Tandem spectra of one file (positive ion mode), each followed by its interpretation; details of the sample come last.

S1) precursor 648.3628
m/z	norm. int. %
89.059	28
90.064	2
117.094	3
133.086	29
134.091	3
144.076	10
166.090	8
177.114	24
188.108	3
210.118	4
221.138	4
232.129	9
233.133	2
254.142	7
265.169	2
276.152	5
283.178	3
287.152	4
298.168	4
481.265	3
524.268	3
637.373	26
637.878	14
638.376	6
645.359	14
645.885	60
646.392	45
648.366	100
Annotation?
Fragments with one fitting formula: 144.076 C5H10N3O2+, 89.059 C4H9O2+. Commonly read as 89.059 (polyethylene glycol unit), though other structures fit. tR 228 s.

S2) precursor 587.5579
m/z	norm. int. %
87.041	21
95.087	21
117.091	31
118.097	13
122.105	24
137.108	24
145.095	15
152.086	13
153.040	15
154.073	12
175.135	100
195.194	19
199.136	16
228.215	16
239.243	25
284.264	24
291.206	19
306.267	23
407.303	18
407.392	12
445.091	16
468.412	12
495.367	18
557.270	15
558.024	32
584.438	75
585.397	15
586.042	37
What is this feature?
Fragments with one fitting formula: 137.108 C8H13N2+, 117.091 C6H13O2+. tR 554 s.

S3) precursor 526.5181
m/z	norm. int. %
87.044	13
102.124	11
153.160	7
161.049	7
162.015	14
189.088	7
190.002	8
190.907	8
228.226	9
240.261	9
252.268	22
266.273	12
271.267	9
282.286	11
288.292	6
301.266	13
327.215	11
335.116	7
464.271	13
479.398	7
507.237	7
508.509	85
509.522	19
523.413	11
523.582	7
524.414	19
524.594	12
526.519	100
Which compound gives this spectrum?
The ion is C33H68NO3+. tR 586 s.

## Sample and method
Sample origin: Homo sapiens
Mass spectrometer: maXis impact HD
Preparation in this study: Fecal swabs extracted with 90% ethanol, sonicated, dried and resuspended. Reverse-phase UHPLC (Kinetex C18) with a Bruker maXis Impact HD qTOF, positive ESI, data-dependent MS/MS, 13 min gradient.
Extract: 90% ethanol-water
Material: stool (fecal swab)
Method: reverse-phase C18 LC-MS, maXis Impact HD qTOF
Project: American Gut Phase 1 - Metabolomics
Tags: human, stool, fecal, metabolome
